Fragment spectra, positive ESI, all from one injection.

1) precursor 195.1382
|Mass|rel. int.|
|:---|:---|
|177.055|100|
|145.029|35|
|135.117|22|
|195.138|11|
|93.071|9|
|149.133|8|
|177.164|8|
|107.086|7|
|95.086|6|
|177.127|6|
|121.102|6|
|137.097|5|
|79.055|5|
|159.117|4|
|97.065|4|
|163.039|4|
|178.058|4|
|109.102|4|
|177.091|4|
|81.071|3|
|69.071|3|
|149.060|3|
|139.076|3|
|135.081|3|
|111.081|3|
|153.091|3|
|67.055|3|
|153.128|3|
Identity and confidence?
Assigned ions: 149.133 C11H17+, 135.117 C10H15+, 121.102 C9H13+, 107.086 C8H11+, 95.086 C7H11+, 93.071 C7H9+. Composition C12H19O2+; not identified further. Some main peaks are unassigned, so the spectrum may be mixed. Eluted at 895 s.

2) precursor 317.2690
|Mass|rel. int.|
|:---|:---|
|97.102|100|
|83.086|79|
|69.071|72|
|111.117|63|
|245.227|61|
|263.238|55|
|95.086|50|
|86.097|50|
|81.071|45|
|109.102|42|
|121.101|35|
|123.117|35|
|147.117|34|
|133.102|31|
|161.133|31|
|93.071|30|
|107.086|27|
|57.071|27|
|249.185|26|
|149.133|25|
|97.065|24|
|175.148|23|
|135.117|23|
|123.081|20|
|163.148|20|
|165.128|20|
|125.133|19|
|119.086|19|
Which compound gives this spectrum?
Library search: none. No formula scored well. Neutral losses: 3 H2O to 263.238. Small ions: 97.102 C7H13+, 83.086 C6H11+, 69.071 C5H9+. Eluted at 880 s.

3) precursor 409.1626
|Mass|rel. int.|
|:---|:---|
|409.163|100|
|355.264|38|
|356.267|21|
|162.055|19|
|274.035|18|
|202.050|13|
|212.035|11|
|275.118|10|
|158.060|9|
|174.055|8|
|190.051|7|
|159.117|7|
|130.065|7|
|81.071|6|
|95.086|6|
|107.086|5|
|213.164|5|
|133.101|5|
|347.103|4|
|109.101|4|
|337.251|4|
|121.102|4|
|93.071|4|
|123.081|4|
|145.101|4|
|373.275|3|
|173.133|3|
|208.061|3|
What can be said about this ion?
Tentative composition C22H26NaO6+. This scan alone may not settle the call. Some main peaks are unassigned, so the spectrum may be mixed. Eluted at 870 s.

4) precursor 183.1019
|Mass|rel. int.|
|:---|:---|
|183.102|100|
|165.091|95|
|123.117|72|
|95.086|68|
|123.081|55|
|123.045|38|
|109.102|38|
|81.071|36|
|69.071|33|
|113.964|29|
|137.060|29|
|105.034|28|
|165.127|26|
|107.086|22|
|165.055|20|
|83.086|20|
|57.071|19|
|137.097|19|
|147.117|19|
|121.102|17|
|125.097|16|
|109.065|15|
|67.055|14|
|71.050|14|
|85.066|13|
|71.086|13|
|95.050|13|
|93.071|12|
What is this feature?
Likely formula C10H14O3 ([M+H]+, ion C10H15O3+). This scan alone may not settle the call. Eluted at 881 s.

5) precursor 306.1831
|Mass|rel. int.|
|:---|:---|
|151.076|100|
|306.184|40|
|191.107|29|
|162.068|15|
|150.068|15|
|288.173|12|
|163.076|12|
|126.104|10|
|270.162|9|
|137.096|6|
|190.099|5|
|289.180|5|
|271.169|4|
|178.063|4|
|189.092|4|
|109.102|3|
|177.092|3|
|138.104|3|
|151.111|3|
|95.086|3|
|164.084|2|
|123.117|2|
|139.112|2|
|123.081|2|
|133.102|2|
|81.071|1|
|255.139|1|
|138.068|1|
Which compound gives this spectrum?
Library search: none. Formula candidates: C16H24N3O3+, score 0.62. Top candidate: [M+H]+ of C16H23N3O3. Under C16H24N3O3+: assigned ions: 288.173 C16H22N3O2+, 191.107 C12H15O2+, 163.076 C10H11O2+, 151.076 C9H11O2+. Neutral losses: H2O to 288.173. Eluted at 890 s.

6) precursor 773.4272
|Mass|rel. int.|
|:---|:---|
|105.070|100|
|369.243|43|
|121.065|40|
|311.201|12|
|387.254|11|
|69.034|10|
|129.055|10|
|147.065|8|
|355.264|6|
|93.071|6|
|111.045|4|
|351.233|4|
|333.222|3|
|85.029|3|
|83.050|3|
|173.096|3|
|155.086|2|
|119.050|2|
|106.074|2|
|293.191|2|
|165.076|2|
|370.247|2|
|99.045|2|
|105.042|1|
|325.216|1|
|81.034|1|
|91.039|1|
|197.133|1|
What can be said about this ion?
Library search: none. No formula scored well. Small ions: 105.070 C8H9+, 93.071 C7H9+, 69.034 C4H5O+. Eluted at 870 s.

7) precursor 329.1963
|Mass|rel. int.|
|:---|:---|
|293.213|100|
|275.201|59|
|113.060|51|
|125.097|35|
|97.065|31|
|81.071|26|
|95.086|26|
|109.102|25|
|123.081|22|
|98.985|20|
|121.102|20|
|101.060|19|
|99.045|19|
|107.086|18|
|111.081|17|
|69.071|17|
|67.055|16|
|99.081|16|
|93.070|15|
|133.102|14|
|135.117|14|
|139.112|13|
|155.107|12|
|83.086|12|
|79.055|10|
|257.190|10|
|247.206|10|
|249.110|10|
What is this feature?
Tentative composition C17H29O6+. Another ion of the same compound would help confirm this. Eluted at 869 s.

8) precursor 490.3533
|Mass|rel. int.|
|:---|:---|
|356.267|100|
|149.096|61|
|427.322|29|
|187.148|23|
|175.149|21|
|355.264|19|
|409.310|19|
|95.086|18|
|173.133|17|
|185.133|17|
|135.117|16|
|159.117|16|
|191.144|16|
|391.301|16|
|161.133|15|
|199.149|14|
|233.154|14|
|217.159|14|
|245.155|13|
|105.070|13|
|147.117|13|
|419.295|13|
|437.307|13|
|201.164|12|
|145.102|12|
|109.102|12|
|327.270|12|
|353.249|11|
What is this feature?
Peaks explained: 427.322 C28H43O3+, 187.148 C14H19+, 175.149 C13H19+, 149.096 C10H13O+. Likely formula C29H44O5 ([M+NH4]+, ion C29H48NO5+). Eluted at 871 s.

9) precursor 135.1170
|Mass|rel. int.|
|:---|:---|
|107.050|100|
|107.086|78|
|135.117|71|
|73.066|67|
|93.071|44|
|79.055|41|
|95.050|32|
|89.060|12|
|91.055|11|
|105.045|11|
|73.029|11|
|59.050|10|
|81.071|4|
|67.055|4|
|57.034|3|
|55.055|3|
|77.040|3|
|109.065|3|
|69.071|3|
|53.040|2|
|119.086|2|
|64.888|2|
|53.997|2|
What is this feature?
Fragments: 107.086 C8H11+, 93.071 C7H9+, 79.055 C6H7+. Composition C10H15+; not identified further. Eluted at 895 s.

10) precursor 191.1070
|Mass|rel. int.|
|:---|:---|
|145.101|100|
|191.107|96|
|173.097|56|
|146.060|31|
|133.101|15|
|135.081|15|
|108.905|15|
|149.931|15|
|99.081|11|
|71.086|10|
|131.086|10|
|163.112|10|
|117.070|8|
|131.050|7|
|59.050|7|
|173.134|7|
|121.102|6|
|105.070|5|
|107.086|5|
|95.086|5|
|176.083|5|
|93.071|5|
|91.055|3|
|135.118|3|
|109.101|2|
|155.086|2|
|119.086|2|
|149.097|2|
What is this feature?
Fragment formulas: 173.097 C12H13O+, 145.101 C11H13+, 135.081 C9H11O+, 133.101 C10H13+. Likely formula C12H14O2 ([M+H]+, ion C12H15O2+). Eluted at 892 s.
Ranked candidates for C12H14O2 [M+H]+: 0.27 Ligustilide, CCCC=C1OC(=O)C2=C1CCC=C2; 0.06 2-methylidene-6-oxatetracyclo[6.4.0.01,5.03,8]dodecan-7-one, C=C1C2CC3OC(=O)C24CCCCC134; 0.67 other

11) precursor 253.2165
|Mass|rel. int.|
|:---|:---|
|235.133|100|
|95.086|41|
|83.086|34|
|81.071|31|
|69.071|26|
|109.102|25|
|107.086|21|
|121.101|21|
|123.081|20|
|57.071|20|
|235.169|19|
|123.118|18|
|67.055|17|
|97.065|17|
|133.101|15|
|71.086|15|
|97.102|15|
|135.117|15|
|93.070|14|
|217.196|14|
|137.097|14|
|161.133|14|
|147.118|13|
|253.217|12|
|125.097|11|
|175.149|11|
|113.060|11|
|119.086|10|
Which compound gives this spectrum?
Assigned ions: 109.102 C8H13+, 107.086 C8H11+, 95.086 C7H11+, 83.086 C6H11+, 81.071 C6H9+, 69.071 C5H9+. Composition C16H29O2+; not identified further. Eluted at 895 s.

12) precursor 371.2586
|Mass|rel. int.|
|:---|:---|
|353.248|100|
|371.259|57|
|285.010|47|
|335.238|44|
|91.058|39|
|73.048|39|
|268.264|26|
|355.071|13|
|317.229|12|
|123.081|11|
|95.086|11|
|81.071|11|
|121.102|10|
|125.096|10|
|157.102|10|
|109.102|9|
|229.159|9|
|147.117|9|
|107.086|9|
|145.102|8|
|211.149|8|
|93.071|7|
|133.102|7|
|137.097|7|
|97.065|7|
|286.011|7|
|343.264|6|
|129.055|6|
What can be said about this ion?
Peaks explained: 353.248 C24H33O2+, 335.238 C24H31O+, 317.229 C24H29+. Likely formula C24H38O5 ([M+H-2H2O]+, ion C24H35O3+). Class: Steroids and steroid derivatives. Eluted at 887 s.

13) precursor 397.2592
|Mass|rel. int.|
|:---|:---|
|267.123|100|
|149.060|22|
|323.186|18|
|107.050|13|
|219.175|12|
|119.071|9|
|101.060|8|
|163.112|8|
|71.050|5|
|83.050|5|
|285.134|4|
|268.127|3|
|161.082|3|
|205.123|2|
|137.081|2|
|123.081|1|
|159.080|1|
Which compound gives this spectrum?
Peaks explained: 323.186 C18H27O5+, 267.123 C14H19O5+, 219.175 C15H23O+, 149.060 C9H9O2+, 119.071 C5H11O3+, 107.050 C7H7O+. Likely CC(C)(C)c1cc(CCC(=O)OCC(CO)(CO)CO)cc(C(C)(C)C)c1O (C22H36O6, [M+H]+). Eluted at 888 s.
Ranked candidates for C22H36O6 [M+H]+: 0.71 CC(C)(C)c1cc(CCC(=O)OCC(CO)(CO)CO)cc(C(C)(C)C)c1O; 0.03 CC(C)(C)c1cc(CCC(=O)C(O)C(CO)(CO)CO)cc(C(C)(C)C)c1O; 0.26 other

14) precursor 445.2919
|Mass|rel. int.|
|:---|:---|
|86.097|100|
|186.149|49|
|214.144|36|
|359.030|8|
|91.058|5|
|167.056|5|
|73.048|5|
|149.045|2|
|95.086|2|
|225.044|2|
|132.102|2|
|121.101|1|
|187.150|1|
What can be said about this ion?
Fragment formulas: 214.144 C11H20NO3+, 186.149 C10H20NO2+, 86.097 C5H12N+. Tentatively Subenniatin A, CC(C)C(O)C(=O)N(C)C(C(=O)OC(C(=O)N(C)C(C(=O)O)C(C)C)C(C)C)C(C)C (C22H40N2O7, [M+H]+). Eluted at 889 s.
Ranked candidates for C22H40N2O7 [M+H]+: 0.58 Subenniatin A, CC(C)C(O)C(=O)N(C)C(C(=O)OC(C(=O)N(C)C(C(=O)O)C(C)C)C(C)C)C(C)C; 0.42 other

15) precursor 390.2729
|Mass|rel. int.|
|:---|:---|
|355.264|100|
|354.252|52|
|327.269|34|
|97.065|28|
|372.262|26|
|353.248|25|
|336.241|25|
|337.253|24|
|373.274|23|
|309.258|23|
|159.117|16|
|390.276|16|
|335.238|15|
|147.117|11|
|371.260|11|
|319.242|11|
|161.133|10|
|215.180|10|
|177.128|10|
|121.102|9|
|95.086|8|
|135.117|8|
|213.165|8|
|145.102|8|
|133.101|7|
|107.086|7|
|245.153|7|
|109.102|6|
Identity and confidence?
Tentative composition C24H37O4+. The selected precursor is its M+1 isotope peak. Eluted at 885 s.

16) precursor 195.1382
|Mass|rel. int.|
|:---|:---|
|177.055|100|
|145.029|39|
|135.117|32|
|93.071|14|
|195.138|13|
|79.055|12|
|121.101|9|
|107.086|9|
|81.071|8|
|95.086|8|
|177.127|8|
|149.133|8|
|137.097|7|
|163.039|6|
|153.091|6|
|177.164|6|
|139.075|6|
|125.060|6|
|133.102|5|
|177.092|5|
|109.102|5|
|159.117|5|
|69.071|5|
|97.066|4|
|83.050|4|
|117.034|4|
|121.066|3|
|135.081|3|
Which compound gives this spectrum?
Peaks explained: 135.117 C10H15+, 93.071 C7H9+. Composition C12H19O2+; not identified further. May be an in-source fragment. Some main peaks are unassigned, so the spectrum may be mixed. Eluted at 872 s.

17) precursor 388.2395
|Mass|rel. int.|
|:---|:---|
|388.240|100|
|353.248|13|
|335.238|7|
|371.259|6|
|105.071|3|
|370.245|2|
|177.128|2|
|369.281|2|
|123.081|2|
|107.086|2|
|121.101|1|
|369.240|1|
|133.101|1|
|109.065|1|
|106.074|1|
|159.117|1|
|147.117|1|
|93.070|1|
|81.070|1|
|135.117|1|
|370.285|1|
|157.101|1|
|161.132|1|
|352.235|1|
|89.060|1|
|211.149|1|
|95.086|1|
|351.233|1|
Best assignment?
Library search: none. No formula scored well. Small ions: 121.101 C9H13+, 107.086 C8H11+, 105.071 C8H9+. Eluted at 886 s.

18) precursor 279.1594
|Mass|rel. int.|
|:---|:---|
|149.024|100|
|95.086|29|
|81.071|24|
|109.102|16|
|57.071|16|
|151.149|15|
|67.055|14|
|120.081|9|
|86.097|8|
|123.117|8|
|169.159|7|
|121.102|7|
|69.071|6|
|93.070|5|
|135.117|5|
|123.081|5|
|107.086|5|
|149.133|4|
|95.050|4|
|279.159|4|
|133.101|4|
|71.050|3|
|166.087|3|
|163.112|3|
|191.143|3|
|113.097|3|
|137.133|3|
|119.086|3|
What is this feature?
Fragment formulas: 149.024 C8H5O3+, 95.086 C7H11+. [M+H]+ of C16H22O4; a weak lead is Dibutyl phthalate, CCCCOC(=O)c1ccccc1C(=O)OCCCC or something close to it. Class: Benzene and substituted derivatives. Eluted at 874 s.
Ranked candidates for C16H22O4 [M+H]+: 0.64 Dibutyl phthalate, CCCCOC(=O)c1ccccc1C(=O)OCCCC; 0.06 Diisobutyl phthalate, CC(C)COC(=O)c1ccccc1C(=O)OCC(C)C; 0.30 other

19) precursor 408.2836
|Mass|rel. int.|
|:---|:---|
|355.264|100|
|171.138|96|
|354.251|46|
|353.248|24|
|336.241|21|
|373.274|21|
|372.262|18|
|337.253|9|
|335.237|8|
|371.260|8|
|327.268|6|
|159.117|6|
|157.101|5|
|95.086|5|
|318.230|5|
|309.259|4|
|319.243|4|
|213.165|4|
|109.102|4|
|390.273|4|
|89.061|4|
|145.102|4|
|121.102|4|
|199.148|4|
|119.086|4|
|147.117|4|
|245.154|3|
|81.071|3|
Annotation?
Tentative composition C24H39O5+. The selected precursor is its M+1 isotope peak. Eluted at 887 s.

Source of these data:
Source: Mus musculus
Acquired on: Q-Exactive
Study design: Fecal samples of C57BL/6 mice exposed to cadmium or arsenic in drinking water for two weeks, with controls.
Sample metadata: medium: drinking water; method: nanoLC Q-Exactive positive DDA; strain: C57BL/6; time: 2 weeks exposure; material: feces
Project: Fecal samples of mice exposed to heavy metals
